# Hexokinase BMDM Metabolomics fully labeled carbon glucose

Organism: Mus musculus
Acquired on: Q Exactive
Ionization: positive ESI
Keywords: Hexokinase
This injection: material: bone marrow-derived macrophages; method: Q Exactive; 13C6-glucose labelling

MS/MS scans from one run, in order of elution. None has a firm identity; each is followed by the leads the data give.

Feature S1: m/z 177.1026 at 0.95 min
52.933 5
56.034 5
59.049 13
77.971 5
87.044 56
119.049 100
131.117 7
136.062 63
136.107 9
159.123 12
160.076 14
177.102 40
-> The ion is C10H13N2O+.

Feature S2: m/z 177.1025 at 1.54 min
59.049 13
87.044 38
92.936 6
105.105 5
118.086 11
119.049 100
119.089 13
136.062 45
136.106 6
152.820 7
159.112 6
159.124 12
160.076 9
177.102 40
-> The ion is C10H13N2O+.

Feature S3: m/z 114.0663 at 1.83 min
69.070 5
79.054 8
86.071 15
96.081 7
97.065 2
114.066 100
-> Likely formula C4H7N3O ([M+H]+, ion C4H8N3O+).

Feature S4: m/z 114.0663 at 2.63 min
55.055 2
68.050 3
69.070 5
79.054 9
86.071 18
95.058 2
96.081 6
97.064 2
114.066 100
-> Tentative composition C4H8N3O+. The call may need more than this one scan.

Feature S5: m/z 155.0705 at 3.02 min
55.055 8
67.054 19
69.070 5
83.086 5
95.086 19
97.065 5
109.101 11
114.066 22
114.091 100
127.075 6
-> Tentative composition C8H11O3+. The call may need more than this one scan. Much of the strong signal is not assigned to this ion.

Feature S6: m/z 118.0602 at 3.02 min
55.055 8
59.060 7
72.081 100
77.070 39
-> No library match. No formula scored well.

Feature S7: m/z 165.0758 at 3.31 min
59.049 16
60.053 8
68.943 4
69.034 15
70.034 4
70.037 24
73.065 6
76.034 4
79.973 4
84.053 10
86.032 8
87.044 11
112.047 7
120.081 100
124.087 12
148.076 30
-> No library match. No formula scored well. Fragments with one fitting formula: 87.044 C4H7O2+, 73.065 C4H9O+, 59.049 C3H7O+.

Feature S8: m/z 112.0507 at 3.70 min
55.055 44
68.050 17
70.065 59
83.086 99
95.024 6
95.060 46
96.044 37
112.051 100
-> Likely formula C4H5N3O ([M+H]+, ion C4H6N3O+).

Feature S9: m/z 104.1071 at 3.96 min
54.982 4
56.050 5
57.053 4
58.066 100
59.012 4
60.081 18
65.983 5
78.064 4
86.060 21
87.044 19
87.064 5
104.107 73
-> Tentative composition C5H14NO+. The call may need more than this one scan. Estimated probability 0.84.

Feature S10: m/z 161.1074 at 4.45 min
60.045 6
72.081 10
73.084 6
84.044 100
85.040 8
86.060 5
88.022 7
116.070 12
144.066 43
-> Tentative composition C10H13N2+. The call may need more than this one scan. Much of the strong signal is not assigned to this ion.

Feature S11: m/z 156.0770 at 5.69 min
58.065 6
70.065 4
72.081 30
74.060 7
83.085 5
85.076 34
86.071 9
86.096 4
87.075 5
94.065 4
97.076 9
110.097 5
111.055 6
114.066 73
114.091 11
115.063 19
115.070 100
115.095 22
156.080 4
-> Tentative composition C6H10N3O2+. Estimated probability 0.55.

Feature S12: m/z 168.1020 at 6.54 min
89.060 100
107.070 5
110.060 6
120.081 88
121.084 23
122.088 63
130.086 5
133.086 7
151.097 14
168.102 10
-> Tentative composition C9H14NO2+. The call may need more than this one scan. Estimated probability 0.84.

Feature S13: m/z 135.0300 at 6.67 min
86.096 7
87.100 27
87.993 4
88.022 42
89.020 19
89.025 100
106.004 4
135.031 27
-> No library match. No formula scored well. Neutral losses: CH2O2 to 89.025.

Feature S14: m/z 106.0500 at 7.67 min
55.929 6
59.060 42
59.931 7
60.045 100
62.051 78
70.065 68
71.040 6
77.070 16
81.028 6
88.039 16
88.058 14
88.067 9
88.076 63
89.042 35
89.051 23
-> [M+H]+ of C3H7NO3, probably SERINE, NC(CO)C(=O)O.

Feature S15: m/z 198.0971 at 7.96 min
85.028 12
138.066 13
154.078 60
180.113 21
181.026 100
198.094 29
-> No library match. No formula scored well. Fragments with one fitting formula: 138.066 C6H8N3O+.

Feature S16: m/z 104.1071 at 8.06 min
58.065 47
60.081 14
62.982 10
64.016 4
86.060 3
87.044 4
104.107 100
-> [M]+ of C5H14NO, probably Choline, C[N+](C)(C)CCO. Estimated probability 0.73.
Chance of each structure for C5H14NO [M]+: 0.73 Choline, C[N+](C)(C)CCO | 0.27 not listed
